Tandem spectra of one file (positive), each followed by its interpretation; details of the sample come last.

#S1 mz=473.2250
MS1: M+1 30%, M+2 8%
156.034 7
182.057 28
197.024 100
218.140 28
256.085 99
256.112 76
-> The ion is C20H38KN2O8+. This ion alone may not settle the call. Retention 4.5 min.

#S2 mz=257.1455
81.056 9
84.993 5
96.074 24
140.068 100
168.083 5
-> Tentative composition C10H22N2NaO4+. Class: Carboxylic acids and derivatives. The spectrum may be mixed. Retention 4.5 min.

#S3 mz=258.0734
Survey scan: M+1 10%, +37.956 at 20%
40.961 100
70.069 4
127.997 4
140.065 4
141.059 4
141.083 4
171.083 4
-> The ion is C9H17KNO5+. This ion alone may not settle the call. Much of the strong signal is not assigned to this ion. Retention 4.5 min.

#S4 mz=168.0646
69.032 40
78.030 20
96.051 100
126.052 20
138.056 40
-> Tentative composition C8H10NO3+. Much of the strong signal is not assigned to this ion. Retention 4.5 min.

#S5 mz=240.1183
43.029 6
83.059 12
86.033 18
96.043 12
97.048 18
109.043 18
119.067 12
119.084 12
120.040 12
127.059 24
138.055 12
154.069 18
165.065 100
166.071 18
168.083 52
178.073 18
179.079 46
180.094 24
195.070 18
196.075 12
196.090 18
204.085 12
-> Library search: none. No formula scored well. Retention 4.5 min.

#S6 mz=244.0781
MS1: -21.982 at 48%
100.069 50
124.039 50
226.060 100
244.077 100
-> The ion is C8H15NNaO6+. This ion alone may not settle the call. Retention 4.5 min.

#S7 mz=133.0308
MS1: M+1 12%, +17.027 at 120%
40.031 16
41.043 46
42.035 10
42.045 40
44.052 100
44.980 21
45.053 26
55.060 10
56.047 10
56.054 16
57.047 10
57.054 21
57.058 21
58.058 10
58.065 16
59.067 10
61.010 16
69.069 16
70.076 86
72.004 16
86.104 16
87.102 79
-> The ion is C5H9O2S+. This scan alone may not settle the call. Much of the strong signal is not assigned to this ion. Retention 4.5 min.

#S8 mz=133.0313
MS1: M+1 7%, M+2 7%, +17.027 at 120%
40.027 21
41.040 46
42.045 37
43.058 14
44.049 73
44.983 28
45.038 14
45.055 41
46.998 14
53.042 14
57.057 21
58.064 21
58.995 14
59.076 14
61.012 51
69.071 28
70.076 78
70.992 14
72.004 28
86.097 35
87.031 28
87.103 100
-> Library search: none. No formula scored well. Low-mass fragments fit 69.071 C5H9+, 41.040 C3H5+. Retention 4.5 min.

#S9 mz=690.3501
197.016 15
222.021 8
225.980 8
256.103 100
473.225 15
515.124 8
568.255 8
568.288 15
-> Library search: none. Ranked ion formulas (unconfirmed): C33H56NO12S+ (score 0.09, explains 92%). Retention 4.5 min.

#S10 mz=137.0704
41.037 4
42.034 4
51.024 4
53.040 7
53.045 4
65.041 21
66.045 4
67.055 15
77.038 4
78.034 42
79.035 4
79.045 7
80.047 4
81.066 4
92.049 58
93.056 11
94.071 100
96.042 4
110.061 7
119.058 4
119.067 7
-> The ion is C7H9N2O+. Retention 4.5 min.

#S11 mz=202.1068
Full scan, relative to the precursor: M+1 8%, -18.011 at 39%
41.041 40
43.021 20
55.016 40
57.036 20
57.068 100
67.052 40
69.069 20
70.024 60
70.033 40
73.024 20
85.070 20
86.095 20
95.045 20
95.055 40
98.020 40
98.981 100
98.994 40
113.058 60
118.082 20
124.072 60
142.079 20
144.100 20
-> The ion is C9H16NO4+. Much of the strong signal is not assigned to this ion. Retention 4.5 min.

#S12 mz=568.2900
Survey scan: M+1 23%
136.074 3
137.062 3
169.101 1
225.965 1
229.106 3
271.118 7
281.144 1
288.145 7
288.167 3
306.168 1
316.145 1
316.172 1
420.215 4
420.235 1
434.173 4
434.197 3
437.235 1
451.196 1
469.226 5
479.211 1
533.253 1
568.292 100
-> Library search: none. No formula scored well. Losses from the precursor: H2O + NH3 to 533.253. Low-mass fragments fit 169.101 C13H13+. Retention 4.5 min.

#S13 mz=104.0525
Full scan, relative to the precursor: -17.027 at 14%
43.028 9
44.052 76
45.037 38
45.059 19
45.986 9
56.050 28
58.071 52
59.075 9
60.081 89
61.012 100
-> The ion is C4H10NS+. This scan alone may not settle the call. Much of the strong signal is not assigned to this ion. Retention 4.5 min.

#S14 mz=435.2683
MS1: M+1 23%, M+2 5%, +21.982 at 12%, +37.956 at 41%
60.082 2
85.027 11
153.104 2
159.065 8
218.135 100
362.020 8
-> The ion is C20H39N2O8+. This scan alone may not settle the call. Much of the strong signal is not assigned to this ion. Retention 4.5 min.

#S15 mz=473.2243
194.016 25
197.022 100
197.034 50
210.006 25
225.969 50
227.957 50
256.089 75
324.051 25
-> The ion is C20H38KN2O8+. This ion alone may not settle the call. Retention 4.6 min.

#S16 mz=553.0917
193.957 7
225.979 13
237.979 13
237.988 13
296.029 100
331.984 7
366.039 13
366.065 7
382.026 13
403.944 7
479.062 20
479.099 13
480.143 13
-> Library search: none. Ranked ion formulas (unconfirmed): C14H27N4O15P2+ (score 0.23, explains 93%). Retention 4.6 min.

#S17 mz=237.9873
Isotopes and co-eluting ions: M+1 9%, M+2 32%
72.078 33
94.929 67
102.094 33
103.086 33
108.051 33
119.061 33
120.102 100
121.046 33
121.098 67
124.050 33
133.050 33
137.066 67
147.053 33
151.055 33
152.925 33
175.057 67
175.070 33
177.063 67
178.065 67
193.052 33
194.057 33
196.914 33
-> Reads as inorganic or metal-containing ion. This scan alone may not settle the call. Retention 4.6 min.

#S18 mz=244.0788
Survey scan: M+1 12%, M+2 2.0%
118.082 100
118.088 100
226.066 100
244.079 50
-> The ion is C8H15NNaO6+. This ion alone may not settle the call. Much of the strong signal is not assigned to this ion. Retention 4.6 min.

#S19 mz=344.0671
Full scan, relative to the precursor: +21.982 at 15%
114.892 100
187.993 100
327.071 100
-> Tentative composition C11H19KN3O5S+. This ion alone may not settle the call. Retention 4.6 min.

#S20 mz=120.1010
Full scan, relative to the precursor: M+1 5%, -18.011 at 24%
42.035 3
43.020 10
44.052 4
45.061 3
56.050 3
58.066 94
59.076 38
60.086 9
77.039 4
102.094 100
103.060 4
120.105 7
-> The ion is C5H14NO2+. This scan alone may not settle the call. Retention 4.6 min.

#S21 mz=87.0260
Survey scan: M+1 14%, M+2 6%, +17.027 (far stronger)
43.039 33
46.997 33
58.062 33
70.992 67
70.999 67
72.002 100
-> Tentative composition C4H7S+. May be an in-source fragment. Much of the strong signal is not assigned to this ion. Retention 4.6 min.

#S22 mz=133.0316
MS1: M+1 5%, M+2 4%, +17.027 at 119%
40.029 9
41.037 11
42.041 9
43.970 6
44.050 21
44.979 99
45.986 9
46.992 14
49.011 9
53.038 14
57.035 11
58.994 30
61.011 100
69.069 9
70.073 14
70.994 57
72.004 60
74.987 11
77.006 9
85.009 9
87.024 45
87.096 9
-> Likely formula C5H8O2S ([M+H]+, ion C5H9O2S+). Retention 4.6 min.

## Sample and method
Organism: Homo sapiens
Instrument: ABI Sciex 6600 TripleTOF
Run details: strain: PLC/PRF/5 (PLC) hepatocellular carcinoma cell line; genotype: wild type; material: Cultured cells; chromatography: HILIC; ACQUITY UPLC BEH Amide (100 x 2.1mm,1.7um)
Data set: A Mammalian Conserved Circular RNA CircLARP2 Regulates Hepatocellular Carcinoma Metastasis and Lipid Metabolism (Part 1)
